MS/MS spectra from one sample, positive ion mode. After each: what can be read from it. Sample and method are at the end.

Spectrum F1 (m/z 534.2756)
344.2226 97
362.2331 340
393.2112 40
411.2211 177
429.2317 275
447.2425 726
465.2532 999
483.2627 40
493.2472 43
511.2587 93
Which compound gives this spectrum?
No annotation. It comes off at 6.9 min.

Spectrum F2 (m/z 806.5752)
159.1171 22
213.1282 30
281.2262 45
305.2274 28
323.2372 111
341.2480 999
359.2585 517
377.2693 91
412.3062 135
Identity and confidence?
[2M+NH4]+ of C23H38O5; a weak lead is Norcholic acid, CC(CC(=O)O)C1CCC2C3C(O)CC4CC(O)CCC4(C)C3CC(O)C12C or something close to it. This ion alone may not settle the call. It comes off at 7.0 min.
Annotated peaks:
- 281.2262 C21H29+
- 323.2372 C23H31O+
- 341.2480 C23H33O2+
- 359.2585 C23H35O3+
- 377.2693 C23H37O4+
- 412.3062 C23H42NO5+

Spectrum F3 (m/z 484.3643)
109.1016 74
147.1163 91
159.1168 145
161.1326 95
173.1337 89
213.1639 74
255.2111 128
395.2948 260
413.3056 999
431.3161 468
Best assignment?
[M+NH4]+ of C27H46O6; probably CC(CCCC(CO)C(=O)O)C1CCC2C3C(O)CC4CC(O)CCC4(C)C3CC(O)C12C or a near isomer. Likely class: Steroids and steroid derivatives. It comes off at 7.1 min.
Possible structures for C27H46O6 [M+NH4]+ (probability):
- CC(CCC(O)C(C)C(=O)O)C1CCC2C3C(O)CC4CC(O)CCC4(C)C3CC(O)C12C (24%)
- CC(CCCC(CO)C(=O)O)C1CCC2C3C(O)CC4CC(O)CCC4(C)C3CC(O)C12C (13%)
- CC(CC(O)CC(C)C1CCC2C3C(O)CC4CC(O)CCC4(C)C3CC(O)C12C)C(=O)O (4%)
- CC(CCCC(C)C1CCC2C3C(O)CC4CC(O)C(O)CC4(C)C3CC(O)C12C)C(=O)O (3%)
- something else (56%)
Annotated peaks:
- 109.1016 C8H13+
- 147.1163 C11H15+
- 159.1168 C12H15+
- 161.1326 C12H17+
- 173.1337 C13H17+
- 213.1639 C16H21+
- 255.2111 C19H27+
- 395.2948 C27H39O2+
- 413.3056 C27H41O3+
- 431.3161 C27H43O4+

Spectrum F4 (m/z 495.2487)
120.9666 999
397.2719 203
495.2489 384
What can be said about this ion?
Composition C24H41NaO7P+; not identified further. This ion alone may not settle the call. Some main peaks are unassigned, so the spectrum may be mixed. It comes off at 7.6 min.

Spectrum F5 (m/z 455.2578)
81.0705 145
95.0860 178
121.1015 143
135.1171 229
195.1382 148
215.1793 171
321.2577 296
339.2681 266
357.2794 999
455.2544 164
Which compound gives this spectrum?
By mass alone: 135.1171 C10H15+, 121.1015 C9H13+, 95.0860 C7H11+, 81.0705 C6H9+. It comes off at 7.6 min.

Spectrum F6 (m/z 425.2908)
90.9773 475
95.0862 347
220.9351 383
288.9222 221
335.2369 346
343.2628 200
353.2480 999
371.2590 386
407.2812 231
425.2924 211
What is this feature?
[M+H]+ of C24H40O6; probably CC(CCC(=O)O)C1CCC2C3C(O)C(O)C4CC(O)CCC4(C)C3CC(O)C12C or a near isomer. Likely class: Steroids and steroid derivatives. It comes off at 7.8 min.
Possible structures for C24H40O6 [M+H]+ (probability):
- CC(CCC(=O)O)C1CCC2C3C(O)C(O)C4CC(O)CCC4(C)C3CC(O)C12C (20%)
- 2b-Hydroxycholate, CC(CCC(=O)O)C1CCC2C3C(O)CC4CC(O)C(O)CC4(C)C3CC(O)C12C (8%)
- CC(CCC(=O)O)C1CCC2C3C(O)C(O)C4CC(O)C(O)CC4(C)C3CCC12C (5%)
- something else (67%)
Annotated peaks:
- 95.0862 C7H11+
- 335.2369 C24H31O+
- 343.2628 C23H35O2+
- 353.2480 C24H33O2+
- 371.2590 C24H35O3+
- 407.2812 C24H39O5+
- 425.2924 C24H41O6+ precursor

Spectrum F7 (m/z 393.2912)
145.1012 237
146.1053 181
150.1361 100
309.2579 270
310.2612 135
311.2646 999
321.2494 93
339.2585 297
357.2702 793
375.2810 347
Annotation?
Best ion formula, uncertain: C24H39O4+. What was isolated is the M+2 isotope of that ion. It comes off at 8.4 min.

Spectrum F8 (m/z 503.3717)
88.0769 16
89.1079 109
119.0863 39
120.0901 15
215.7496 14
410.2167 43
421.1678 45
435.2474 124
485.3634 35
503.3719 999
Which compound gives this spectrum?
Neutral losses: H2O to 485.3634. By mass alone: 119.0863 C9H11+, 89.1079 C4H13N2+. It comes off at 8.7 min.

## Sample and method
Source: Mus musculus
Instrument: Q Exactive
Preparation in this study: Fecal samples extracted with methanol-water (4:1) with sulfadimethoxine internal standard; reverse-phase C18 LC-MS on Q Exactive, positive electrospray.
Extract: methanol-water (4:1)
Health: healthy
Material: feces
Treatment: normal chow diet (control)
Method: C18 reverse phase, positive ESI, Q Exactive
Time: day 96
Study: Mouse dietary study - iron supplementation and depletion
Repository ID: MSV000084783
